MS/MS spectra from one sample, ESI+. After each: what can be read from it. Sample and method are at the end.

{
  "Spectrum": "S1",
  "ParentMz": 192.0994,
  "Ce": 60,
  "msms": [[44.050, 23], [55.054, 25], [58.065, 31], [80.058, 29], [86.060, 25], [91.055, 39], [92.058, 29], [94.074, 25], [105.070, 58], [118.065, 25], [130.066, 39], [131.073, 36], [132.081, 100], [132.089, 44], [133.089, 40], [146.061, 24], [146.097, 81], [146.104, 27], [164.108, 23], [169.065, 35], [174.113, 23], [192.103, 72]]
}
Low-mass fragments fit 118.065 C8H8N+, 86.060 C4H8NO+, 58.065 C3H8N+, 55.054 C4H7+, 44.050 C2H6N+. No confident formula. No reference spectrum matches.

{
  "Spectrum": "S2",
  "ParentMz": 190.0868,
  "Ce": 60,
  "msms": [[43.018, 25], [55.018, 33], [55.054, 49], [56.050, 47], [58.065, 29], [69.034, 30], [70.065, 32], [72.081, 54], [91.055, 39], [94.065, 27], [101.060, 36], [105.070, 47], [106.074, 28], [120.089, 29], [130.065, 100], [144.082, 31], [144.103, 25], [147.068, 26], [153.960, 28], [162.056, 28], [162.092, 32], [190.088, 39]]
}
Ion C11H12NO2+, likely [M+H]+ of C11H11NO2; structure open.
Chance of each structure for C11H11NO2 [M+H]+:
- 0.16 Indole-3-propionic acid, O=C(O)CCc1c[nH]c2ccccc12
- 0.84 something else
Assigned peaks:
- 190.088: C11H12NO2+ (precursor)
- 162.092: C10H12NO+
- 162.056: C9H8NO2+
- 147.068: C9H9NO+•
- 144.082: C10H10N+
- 130.065: C9H8N+
- 105.070: C8H9+
- 101.060: C5H9O2+
- 94.065: C6H8N+
- 91.055: C7H7+
- 70.065: C4H8N+
- 69.034: C4H5O+
- 58.065: C3H8N+
- 56.050: C3H6N+
- 55.054: C4H7+
- 55.018: C3H3O+
- 43.018: C2H3O+

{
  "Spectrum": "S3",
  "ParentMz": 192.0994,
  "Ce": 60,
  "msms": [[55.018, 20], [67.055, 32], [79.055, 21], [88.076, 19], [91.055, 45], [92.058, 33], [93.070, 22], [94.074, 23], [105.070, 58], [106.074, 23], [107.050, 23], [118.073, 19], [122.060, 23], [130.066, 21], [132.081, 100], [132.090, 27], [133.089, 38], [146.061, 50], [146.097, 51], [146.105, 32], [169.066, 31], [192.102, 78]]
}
Low-mass fragments fit 146.061 C9H8NO+, 122.060 C7H8NO+, 93.070 C7H9+, 88.076 C4H10NO+, 79.055 C6H7+, 67.055 C5H7+, 55.018 C3H3O+. No confident formula. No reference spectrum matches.

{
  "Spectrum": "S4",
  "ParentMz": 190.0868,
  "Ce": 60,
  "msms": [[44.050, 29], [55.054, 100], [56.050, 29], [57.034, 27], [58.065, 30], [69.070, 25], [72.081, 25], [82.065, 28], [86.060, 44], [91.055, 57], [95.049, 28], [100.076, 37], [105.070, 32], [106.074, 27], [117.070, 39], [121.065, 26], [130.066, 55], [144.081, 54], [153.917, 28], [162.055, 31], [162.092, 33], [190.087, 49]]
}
Ion C11H12NO2+, likely [M+H]+ of C11H11NO2; structure open.
Chance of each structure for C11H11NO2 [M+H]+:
- 0.16 Indole-3-propionic acid, O=C(O)CCc1c[nH]c2ccccc12
- 0.84 something else
Assigned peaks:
- 190.087: C11H12NO2+ (precursor)
- 162.092: C10H12NO+
- 162.055: C9H8NO2+
- 144.081: C10H10N+
- 130.066: C9H8N+
- 121.065: C8H9O+
- 117.070: C9H9+
- 105.070: C8H9+
- 95.049: C6H7O+
- 91.055: C7H7+
- 86.060: C4H8NO+
- 82.065: C5H8N+
- 69.070: C5H9+
- 58.065: C3H8N+
- 57.034: C3H5O+
- 56.050: C3H6N+
- 55.054: C4H7+
- 44.050: C2H6N+

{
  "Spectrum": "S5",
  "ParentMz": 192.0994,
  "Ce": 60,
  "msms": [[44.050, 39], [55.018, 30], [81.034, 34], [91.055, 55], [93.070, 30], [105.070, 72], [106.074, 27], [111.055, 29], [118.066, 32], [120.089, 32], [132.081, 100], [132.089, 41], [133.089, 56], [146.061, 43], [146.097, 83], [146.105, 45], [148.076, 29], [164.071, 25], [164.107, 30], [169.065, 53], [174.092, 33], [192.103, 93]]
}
Low-mass fragments fit 118.066 C8H8N+, 93.070 C7H9+, 81.034 C5H5O+, 55.018 C3H3O+, 44.050 C2H6N+. No confident formula. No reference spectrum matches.

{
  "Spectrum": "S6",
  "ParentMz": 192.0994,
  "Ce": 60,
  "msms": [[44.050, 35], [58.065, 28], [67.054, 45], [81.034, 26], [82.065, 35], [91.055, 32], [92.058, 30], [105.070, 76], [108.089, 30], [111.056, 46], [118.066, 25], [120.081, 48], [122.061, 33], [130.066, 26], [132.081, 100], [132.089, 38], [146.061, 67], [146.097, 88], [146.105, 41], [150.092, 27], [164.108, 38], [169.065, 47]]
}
Low-mass fragments fit 122.061 C7H8NO+, 120.081 C8H10N+, 118.066 C8H8N+, 82.065 C5H8N+, 81.034 C5H5O+, 67.054 C5H7+, 58.065 C3H8N+, 44.050 C2H6N+. Often a marker: 120.081 (phenylalanine immonium); isomers are possible. No confident formula. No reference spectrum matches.

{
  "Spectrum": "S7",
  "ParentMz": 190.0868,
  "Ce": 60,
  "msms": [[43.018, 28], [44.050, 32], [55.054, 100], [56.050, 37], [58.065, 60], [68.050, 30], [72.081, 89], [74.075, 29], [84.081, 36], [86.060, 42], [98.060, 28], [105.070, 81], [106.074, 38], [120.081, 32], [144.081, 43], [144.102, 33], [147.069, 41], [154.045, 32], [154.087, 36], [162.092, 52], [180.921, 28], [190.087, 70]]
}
[M+H]+ of C11H11NO2; best candidate, uncertain: Phensuximide, CN1C(=O)CC(c2ccccc2)C1=O.
Chance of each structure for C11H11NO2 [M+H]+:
- 0.50 Phensuximide, CN1C(=O)CC(c2ccccc2)C1=O
- 0.50 something else
Assigned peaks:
- 190.087: C11H12NO2+ (precursor)
- 162.092: C10H12NO+
- 147.069: C9H9NO+•
- 144.081: C10H10N+
- 120.081: C8H10N+
- 105.070: C8H9+
- 98.060: C5H8NO+
- 86.060: C4H8NO+
- 68.050: C4H6N+
- 58.065: C3H8N+
- 56.050: C3H6N+
- 55.054: C4H7+
- 44.050: C2H6N+
- 43.018: C2H3O+

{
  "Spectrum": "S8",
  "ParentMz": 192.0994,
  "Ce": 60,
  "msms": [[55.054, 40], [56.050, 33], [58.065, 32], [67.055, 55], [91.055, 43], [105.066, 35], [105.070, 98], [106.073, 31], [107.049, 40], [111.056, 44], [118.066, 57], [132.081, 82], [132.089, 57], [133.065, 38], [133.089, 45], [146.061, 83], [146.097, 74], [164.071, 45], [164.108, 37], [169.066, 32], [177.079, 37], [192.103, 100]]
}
Low-mass fragments fit 146.061 C9H8NO+, 118.066 C8H8N+, 105.066 C3H9N2O2+, 67.055 C5H7+, 58.065 C3H8N+, 56.050 C3H6N+, 55.054 C4H7+. No confident formula. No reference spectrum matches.

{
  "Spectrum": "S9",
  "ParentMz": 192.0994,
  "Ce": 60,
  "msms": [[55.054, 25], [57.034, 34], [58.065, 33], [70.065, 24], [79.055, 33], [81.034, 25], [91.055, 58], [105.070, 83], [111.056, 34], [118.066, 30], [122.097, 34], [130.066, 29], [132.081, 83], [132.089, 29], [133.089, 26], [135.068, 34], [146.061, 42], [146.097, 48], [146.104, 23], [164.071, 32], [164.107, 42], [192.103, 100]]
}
Low-mass fragments fit 146.061 C9H8NO+, 122.097 C8H12N+, 118.066 C8H8N+, 81.034 C5H5O+, 79.055 C6H7+, 70.065 C4H8N+, 58.065 C3H8N+, 57.034 C3H5O+, 55.054 C4H7+. Often a marker: 70.065 (proline immonium); isomers are possible. No confident formula. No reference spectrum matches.

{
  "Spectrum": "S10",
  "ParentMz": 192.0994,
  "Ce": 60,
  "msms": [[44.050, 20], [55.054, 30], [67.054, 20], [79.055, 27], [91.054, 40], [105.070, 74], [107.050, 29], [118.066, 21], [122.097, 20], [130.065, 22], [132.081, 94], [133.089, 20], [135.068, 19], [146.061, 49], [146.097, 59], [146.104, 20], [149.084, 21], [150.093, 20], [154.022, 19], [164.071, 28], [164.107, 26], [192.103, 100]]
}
Low-mass fragments fit 146.061 C9H8NO+, 122.097 C8H12N+, 118.066 C8H8N+, 79.055 C6H7+, 67.054 C5H7+, 55.054 C4H7+, 44.050 C2H6N+. No confident formula. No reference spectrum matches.

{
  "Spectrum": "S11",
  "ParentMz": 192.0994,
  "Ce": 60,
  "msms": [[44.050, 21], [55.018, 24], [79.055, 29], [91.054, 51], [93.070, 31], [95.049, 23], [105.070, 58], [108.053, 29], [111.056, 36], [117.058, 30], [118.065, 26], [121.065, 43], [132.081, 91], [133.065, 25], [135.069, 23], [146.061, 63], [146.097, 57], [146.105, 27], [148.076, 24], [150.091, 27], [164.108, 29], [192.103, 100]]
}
Low-mass fragments fit 118.065 C8H8N+, 95.049 C6H7O+, 93.070 C7H9+, 79.055 C6H7+, 55.018 C3H3O+, 44.050 C2H6N+. No confident formula. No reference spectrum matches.

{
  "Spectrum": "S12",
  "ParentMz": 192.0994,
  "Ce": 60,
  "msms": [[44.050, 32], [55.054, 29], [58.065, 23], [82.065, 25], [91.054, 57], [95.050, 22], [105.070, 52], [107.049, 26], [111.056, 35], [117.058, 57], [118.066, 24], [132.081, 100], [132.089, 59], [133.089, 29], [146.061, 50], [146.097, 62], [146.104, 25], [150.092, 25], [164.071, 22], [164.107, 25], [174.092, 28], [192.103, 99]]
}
Low-mass fragments fit 150.092 C9H12NO+, 118.066 C8H8N+, 95.050 C6H7O+, 82.065 C5H8N+, 58.065 C3H8N+, 55.054 C4H7+, 44.050 C2H6N+. No confident formula. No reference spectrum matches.

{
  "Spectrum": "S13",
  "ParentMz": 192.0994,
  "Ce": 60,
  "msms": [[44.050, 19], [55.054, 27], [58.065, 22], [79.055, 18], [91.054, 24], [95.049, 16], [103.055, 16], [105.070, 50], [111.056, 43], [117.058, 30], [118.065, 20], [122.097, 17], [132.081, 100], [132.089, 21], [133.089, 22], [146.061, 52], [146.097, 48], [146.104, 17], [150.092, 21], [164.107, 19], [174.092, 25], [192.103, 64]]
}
Low-mass fragments fit 146.061 C9H8NO+, 122.097 C8H12N+, 118.065 C8H8N+, 95.049 C6H7O+, 79.055 C6H7+, 58.065 C3H8N+, 55.054 C4H7+, 44.050 C2H6N+. No confident formula. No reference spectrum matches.

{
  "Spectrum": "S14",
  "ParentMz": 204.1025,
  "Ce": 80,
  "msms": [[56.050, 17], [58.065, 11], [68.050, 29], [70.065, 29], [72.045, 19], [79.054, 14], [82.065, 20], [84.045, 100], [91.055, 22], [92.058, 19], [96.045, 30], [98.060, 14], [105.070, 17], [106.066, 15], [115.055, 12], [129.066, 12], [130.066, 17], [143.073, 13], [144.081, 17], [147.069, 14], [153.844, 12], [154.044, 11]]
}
The ion is C12H14NO2+. This scan alone may not settle the call.
Assigned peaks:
- 147.069: C9H9NO+•
- 144.081: C10H10N+
- 143.073: C10H9N+•
- 130.066: C9H8N+
- 115.055: C9H7+
- 106.066: C7H8N+
- 105.070: C8H9+
- 98.060: C5H8NO+
- 96.045: C5H6NO+
- 91.055: C7H7+
- 84.045: C4H6NO+
- 82.065: C5H8N+
- 79.054: C6H7+
- 72.045: C3H6NO+
- 70.065: C4H8N+
- 68.050: C4H6N+
- 58.065: C3H8N+
- 56.050: C3H6N+

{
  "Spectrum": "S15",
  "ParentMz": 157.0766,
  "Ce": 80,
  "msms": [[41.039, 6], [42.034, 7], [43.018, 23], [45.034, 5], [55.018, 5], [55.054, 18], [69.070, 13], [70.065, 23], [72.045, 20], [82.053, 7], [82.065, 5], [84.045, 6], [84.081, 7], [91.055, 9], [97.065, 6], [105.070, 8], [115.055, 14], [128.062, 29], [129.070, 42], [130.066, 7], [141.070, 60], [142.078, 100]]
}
Low-mass fragments fit 130.066 C9H8N+, 129.070 C10H9+, 115.055 C9H7+, 69.070 C5H9+, 55.054 C4H7+, 41.039 C3H5+. No confident formula. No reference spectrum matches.

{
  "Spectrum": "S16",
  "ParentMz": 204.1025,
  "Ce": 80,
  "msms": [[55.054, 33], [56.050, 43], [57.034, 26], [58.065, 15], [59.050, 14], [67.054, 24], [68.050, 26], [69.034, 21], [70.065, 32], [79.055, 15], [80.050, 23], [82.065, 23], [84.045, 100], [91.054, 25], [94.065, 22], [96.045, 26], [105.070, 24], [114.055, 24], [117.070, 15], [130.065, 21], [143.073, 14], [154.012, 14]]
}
The ion is C12H14NO2+. This scan alone may not settle the call.
Assigned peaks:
- 143.073: C10H9N+•
- 130.065: C9H8N+
- 117.070: C9H9+
- 114.055: C5H8NO2+
- 105.070: C8H9+
- 96.045: C5H6NO+
- 94.065: C6H8N+
- 91.054: C7H7+
- 84.045: C4H6NO+
- 82.065: C5H8N+
- 80.050: C5H6N+
- 79.055: C6H7+
- 70.065: C4H8N+
- 69.034: C4H5O+
- 68.050: C4H6N+
- 67.054: C5H7+
- 59.050: C3H7O+
- 58.065: C3H8N+
- 57.034: C3H5O+
- 56.050: C3H6N+
- 55.054: C4H7+

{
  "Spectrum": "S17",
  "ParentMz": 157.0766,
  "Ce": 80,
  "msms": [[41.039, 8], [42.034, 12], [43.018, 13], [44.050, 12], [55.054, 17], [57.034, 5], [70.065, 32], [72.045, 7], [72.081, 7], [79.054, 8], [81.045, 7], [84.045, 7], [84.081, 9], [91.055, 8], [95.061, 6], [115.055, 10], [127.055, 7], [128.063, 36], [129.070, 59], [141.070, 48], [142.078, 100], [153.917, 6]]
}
Low-mass fragments fit 129.070 C10H9+, 127.055 C10H7+, 115.055 C9H7+, 79.054 C6H7+, 55.054 C4H7+, 41.039 C3H5+. No confident formula. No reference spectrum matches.

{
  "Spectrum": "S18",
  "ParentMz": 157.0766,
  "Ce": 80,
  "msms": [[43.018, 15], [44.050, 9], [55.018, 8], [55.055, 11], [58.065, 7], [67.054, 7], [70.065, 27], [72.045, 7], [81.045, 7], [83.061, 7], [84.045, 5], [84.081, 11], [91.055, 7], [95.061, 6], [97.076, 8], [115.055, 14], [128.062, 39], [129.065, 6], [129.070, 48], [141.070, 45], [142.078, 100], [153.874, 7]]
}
Low-mass fragments fit 129.070 C10H9+, 115.055 C9H7+, 67.054 C5H7+, 55.055 C4H7+. No confident formula. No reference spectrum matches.

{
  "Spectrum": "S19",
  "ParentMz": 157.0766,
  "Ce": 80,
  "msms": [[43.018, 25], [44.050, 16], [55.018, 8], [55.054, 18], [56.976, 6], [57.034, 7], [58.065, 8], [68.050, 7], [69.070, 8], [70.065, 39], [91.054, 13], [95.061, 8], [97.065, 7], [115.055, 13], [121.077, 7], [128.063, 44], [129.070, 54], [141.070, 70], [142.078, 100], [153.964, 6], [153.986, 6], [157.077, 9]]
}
Low-mass fragments fit 129.070 C10H9+, 115.055 C9H7+, 69.070 C5H9+, 55.054 C4H7+. No confident formula. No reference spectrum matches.

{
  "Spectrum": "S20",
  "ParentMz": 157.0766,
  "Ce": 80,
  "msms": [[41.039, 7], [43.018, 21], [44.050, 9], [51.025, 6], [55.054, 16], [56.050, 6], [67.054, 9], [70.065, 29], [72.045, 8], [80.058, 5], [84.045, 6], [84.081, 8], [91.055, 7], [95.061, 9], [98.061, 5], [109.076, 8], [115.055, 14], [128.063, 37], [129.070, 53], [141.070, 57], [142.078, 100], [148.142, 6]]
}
Low-mass fragments fit 129.070 C10H9+, 115.055 C9H7+, 67.054 C5H7+, 55.054 C4H7+, 41.039 C3H5+. No confident formula. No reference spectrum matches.

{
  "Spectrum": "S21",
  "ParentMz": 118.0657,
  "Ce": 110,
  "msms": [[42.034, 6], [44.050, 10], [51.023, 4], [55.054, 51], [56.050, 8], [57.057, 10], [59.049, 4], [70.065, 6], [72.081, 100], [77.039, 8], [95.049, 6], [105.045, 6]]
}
Ion formula probably C8H8N+. Possibly formed in the source. Some main peaks are unassigned, so the spectrum may be mixed.

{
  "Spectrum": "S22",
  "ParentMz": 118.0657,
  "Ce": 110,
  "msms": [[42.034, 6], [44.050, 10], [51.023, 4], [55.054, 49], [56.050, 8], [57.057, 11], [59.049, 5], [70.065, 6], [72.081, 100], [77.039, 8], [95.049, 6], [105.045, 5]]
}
Ion formula probably C8H8N+. Possibly formed in the source. Some main peaks are unassigned, so the spectrum may be mixed.

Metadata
Acquired on: Thermo Orbitrap Exploris 480
Study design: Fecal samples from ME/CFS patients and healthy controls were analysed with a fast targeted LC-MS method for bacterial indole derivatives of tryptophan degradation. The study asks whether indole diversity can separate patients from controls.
Run details: material: feces; clinical group: healthy control; extract: 50% methanol, C18 solid phase extraction; condition: Control; sample source: Fecal sample
Data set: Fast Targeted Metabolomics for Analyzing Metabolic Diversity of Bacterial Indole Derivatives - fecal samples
